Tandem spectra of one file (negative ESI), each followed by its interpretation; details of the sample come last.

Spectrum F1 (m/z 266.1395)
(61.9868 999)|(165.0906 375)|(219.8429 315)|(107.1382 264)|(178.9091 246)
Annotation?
Ion formula C14H20NO4-; adduct and structure open. A better scan would help confirm this. Much of the strong signal is not assigned to this ion.

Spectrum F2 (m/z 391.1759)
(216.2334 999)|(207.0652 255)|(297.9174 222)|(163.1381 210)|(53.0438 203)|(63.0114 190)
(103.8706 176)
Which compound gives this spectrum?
Ion formula C21H27O7-; adduct and structure open. A better scan would help confirm this. Much of the strong signal is not assigned to this ion.

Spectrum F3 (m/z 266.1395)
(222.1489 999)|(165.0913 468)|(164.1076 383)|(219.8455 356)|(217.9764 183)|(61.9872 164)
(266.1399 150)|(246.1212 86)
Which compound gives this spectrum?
Ion formula C14H20NO4-; adduct and structure open.

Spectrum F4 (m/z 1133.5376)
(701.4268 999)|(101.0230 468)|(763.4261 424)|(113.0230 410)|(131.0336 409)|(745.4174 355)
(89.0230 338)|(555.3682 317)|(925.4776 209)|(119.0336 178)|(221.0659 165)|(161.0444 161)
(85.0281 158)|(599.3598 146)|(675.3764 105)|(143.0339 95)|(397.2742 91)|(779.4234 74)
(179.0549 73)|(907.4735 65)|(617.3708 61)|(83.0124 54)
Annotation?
Likely formula C53H84O23 ([M+HCOO]-, ion C54H85O25-).

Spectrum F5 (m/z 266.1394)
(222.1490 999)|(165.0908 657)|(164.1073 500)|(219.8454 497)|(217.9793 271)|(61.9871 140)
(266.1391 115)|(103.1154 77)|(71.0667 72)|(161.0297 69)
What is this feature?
Ion formula C14H20NO4-; adduct and structure open.

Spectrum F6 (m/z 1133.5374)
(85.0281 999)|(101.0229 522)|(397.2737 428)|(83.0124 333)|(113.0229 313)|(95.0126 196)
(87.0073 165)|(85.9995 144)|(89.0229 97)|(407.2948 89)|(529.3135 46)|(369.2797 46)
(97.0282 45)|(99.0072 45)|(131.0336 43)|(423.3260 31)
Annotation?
Likely formula C53H84O23 ([M+HCOO]-, ion C54H85O25-).

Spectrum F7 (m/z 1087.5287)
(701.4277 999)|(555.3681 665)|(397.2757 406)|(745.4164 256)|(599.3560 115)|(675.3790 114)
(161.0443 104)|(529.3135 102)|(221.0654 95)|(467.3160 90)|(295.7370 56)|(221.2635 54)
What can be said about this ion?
Best ion formula, uncertain: C53H83O23-. Confidence 0.56.
Assigned peaks: 397.2757: C26H37O3-; 467.3160: C30H43O4-; 675.3790: C30H59O16-; 701.4277: C40H61O10-; 745.4164: C41H61O12-
Chance of each structure for C53H84O23 [M-H]-: Tarasaponin IV, CC1(C)CCC2(C(=O)OC3OC(CO)C(O)C(O)C3O)CCC3(C)C(=CCC4C5(C)CCC(OC6OC(C(=O)O)C(OC7OC(CO)C(O)C7O)C(O)C6OC6OC(CO)C(O)C(O)C6O)C(C)(C)C5CCC43C)C2C1 (0.26); Stipuleanoside r2, CC1(C)CCC2(C(=O)OC3OC(CO)C(O)C(O)C3O)CCC3(C)C(=CCC4C5(C)CCC(OC6OC(C(=O)O)C(OC7OC(CO)C(O)C7O)C(OC7OC(CO)C(O)C(O)C7O)C6O)C(C)(C)C5CCC43C)C2C1 (0.07); CC1(C)CCC2(C(=O)OC3OC(CO)C(O)C(O)C3O)CCC3(C)C(=CCC4C5(C)CCC(OC6OC(C(=O)O)C(OC7OC(CO)C(O)C(O)C7O)C(O)C6OC6OCC(O)C(O)C6O)C(C)(C)C5CCC43C)C2C1 (0.07); CC1OC(OC2C(OC3CCC4(C)C(CCC5(C)C4CC=C4C6CC(C)(C(=O)O)CCC6(C(=O)OC6OC(COC7OC(CO)C(O)C(O)C7O)C(O)C(O)C6O)CCC45C)C3(C)C)OCC(O)C2O)C(O)C(O)C1O (0.04); not listed (0.56)

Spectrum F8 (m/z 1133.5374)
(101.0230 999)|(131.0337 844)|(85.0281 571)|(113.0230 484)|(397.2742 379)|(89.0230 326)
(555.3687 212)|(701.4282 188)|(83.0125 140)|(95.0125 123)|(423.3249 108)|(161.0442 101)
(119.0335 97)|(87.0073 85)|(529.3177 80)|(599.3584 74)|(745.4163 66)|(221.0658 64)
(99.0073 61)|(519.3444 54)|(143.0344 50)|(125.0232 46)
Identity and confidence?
Likely formula C53H84O23 ([M+HCOO]-, ion C54H85O25-).
